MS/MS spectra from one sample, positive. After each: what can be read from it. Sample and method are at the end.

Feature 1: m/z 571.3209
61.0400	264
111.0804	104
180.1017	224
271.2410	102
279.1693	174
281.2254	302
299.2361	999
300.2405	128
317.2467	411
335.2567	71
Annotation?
Small ions: 111.0804 C7H11O+. Ranked ion formulas (unconfirmed): C28H47N2O10+, score 0.23. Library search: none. Eluted at 4.7 min.

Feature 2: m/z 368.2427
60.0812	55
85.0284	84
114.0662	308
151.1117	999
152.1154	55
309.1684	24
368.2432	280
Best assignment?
Tentative composition C20H34NO5+. Estimated probability 0.53. Eluted at 4.7 min.
Peaks: 60.0812 C3H10N+ | 85.0284 C4H5O2+ | 151.1117 C10H15O+ | 368.2432 precursor

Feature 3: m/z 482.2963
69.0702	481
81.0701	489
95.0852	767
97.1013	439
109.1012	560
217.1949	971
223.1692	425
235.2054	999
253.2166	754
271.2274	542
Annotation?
C22H44NO10+; most likely C22H40O10 as [M+NH4]+. No structure assigned. Class: Fatty Acyls. Estimated probability 0.81. Eluted at 4.7 min.
Peaks: 69.0702 C5H9+ | 81.0701 C6H9+ | 95.0852 C7H11+ | 97.1013 C7H13+ | 109.1012 C8H13+ | 217.1949 C16H25+ | 223.1692 C14H23O2+ | 235.2054 C16H27O+ | 253.2166 C16H29O2+ | 271.2274 C16H31O3+

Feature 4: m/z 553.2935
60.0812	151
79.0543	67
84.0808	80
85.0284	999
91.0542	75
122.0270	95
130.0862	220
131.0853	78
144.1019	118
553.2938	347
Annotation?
Small ions: 144.1019 C7H14NO2+, 131.0853 C10H11+, 130.0862 C6H12NO2+, 91.0542 C7H7+, 85.0284 C4H5O2+, 84.0808 C5H10N+, 79.0543 C6H7+, 60.0812 C3H10N+. Ranked ion formulas (unconfirmed): C28H45N2O7S+, score 0.41. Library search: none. Eluted at 4.7 min.

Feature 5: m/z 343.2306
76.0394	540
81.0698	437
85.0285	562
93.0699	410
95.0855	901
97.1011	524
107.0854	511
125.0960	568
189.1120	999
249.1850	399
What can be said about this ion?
Small ions: 125.0960 C8H13O+, 107.0854 C8H11+, 97.1011 C7H13+, 95.0855 C7H11+, 93.0699 C7H9+, 85.0285 C4H5O2+, 81.0698 C6H9+, 76.0394 C2H6NO2+. No formula scored well. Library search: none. Eluted at 4.7 min.

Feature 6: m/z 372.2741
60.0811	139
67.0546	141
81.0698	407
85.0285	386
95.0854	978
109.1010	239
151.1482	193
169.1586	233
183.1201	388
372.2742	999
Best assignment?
Tentative composition C20H38NO5+. Estimated probability 0.87. Eluted at 4.7 min.
Peaks: 60.0811 C3H10N+ | 67.0546 C5H7+ | 81.0698 C6H9+ | 85.0285 C4H5O2+ | 95.0854 C7H11+ | 109.1010 C8H13+ | 151.1482 C11H19+ | 169.1586 C11H21O+ | 372.2742 precursor

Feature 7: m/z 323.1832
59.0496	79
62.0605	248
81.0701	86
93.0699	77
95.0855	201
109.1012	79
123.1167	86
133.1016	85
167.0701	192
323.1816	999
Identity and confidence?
Small ions: 133.1016 C10H13+, 123.1167 C9H15+, 109.1012 C8H13+, 95.0855 C7H11+, 93.0699 C7H9+, 81.0701 C6H9+, 62.0605 C2H8NO+, 59.0496 C3H7O+. No formula scored well. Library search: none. Eluted at 4.7 min.

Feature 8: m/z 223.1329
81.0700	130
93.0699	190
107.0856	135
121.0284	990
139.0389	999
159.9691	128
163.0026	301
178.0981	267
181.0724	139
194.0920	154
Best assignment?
C13H19O3+; most likely C13H18O3 as [M+H]+. No structure assigned. Estimated probability 0.86. Eluted at 4.7 min.
Peaks: 81.0700 C6H9+ | 93.0699 C7H9+ | 107.0856 C8H11+ | 121.0284 C7H5O2+ | 139.0389 C7H7O3+ loss of C6H12 | 178.0981 C11H14O2+•
Structure candidates for C13H18O3 [M+H]+, most likely first: Hexyl salicylate, CCCCCCOC(=O)c1ccccc1O (0.14) | propan-2-yl 2-propan-2-yloxybenzoate, CC(C)OC(=O)c1ccccc1OC(C)C (0.04) | other (0.82)

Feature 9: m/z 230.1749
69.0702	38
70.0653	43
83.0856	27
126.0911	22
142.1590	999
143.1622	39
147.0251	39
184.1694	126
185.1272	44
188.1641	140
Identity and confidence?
[M+H]+ of C12H23NO3, probably 2-acetamidodecanoic acid, CCCCCCCCC(NC(C)=O)C(=O)O. Class: Carboxylic acids and derivatives. Estimated probability 0.74. Eluted at 4.8 min.
Peaks: 70.0653 C4H8N+ | 142.1590 C9H20N+ loss of C3H4O3 | 184.1694 C11H22NO+ loss of CH2O2 | 188.1641 C10H22NO2+ loss of C2H2O
Structure candidates for C12H23NO3 [M+H]+, most likely first: 2-acetamidodecanoic acid, CCCCCCCCC(NC(C)=O)C(=O)O (0.74) | other (0.26)

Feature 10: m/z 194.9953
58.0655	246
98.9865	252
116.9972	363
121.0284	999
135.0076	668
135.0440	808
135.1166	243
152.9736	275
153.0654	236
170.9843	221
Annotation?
Probably not a sample metabolite as such: calcium adduct ion, CaC2H8N4O2Cl+. Estimated probability 0.63. Eluted at 4.7 min.

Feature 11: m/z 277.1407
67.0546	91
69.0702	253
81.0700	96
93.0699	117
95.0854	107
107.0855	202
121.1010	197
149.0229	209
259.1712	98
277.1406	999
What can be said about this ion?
C14H22NaO4+; most likely C14H22O4 as [M+Na]+. No structure assigned. This scan alone may not settle the call. Estimated probability 0.84. Eluted at 4.7 min.
Peaks: 67.0546 C5H7+ | 69.0702 C5H9+ | 81.0700 C6H9+ | 93.0699 C7H9+ | 95.0854 C7H11+ | 107.0855 C8H11+ | 121.1010 C9H13+ | 277.1406 precursor

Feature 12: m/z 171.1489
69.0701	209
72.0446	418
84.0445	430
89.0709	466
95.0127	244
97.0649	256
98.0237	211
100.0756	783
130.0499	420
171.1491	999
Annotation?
C9H19N2O+; most likely C9H18N2O as [M+H]+. No structure assigned. Estimated probability 0.90. Eluted at 4.7 min.
Peaks: 69.0701 C5H9+ | 72.0446 C3H6NO+ loss of C6H13N | 84.0445 C4H6NO+ loss of C5H13N | 89.0709 C3H9N2O+ loss of C6H10 | 97.0649 C6H9O+ loss of C3H10N2 | 100.0756 C5H10NO+ loss of C4H9N | 171.1491 precursor
Structure candidates for C9H18N2O [M+H]+, most likely first: 3-Cyclohexyl-1,1-dimethylurea, CN(C)C(=O)NC1CCCCC1 (0.12) | other (0.88)

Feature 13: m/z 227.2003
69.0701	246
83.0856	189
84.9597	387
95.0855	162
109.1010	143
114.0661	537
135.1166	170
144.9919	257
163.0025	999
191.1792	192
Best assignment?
Ion formula C14H27O2+; adduct and structure open. This scan alone may not settle the call. Some main peaks are unassigned, so the spectrum may be mixed. Eluted at 4.7 min.

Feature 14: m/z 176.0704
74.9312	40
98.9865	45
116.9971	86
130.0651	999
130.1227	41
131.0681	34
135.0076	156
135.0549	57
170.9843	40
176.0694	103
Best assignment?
[M+H]+ of C10H9NO2; best candidate, uncertain: Indole-3-acetic acid, O=C(O)Cc1c[nH]c2ccccc12. Estimated probability 0.55. Eluted at 4.8 min.
Peaks: 130.0651 C9H8N+ loss of CH2O2 | 176.0694 precursor
Structure candidates for C10H9NO2 [M+H]+, most likely first: Indole-3-acetic acid, O=C(O)Cc1c[nH]c2ccccc12 (0.55) | other (0.45)

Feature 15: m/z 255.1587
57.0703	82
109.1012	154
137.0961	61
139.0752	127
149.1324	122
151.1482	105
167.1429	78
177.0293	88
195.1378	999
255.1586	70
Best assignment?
C14H23O4+; most likely C14H22O4 as [M+H]+. No structure assigned. Estimated probability 0.89. Eluted at 4.7 min.
Peaks: 57.0703 C4H9+ | 109.1012 C8H13+ | 137.0961 C9H13O+ | 139.0752 C8H11O2+ | 149.1324 C11H17+ | 151.1482 C11H19+ | 167.1429 C11H19O+ loss of C3H4O3 | 195.1378 C12H19O2+ loss of C2H4O2 | 255.1586 precursor

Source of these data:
Organism: Homo sapiens
Instrument: Q Exactive
Study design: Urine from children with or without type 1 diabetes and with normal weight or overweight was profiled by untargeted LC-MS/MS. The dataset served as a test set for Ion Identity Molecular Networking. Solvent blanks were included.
Clinical group: type 1 diabetes, overweight
Material: urine
Method: C18 RP-UHPLC, positive mode, Q Exactive
Data set: IIN - Seed Urine Data
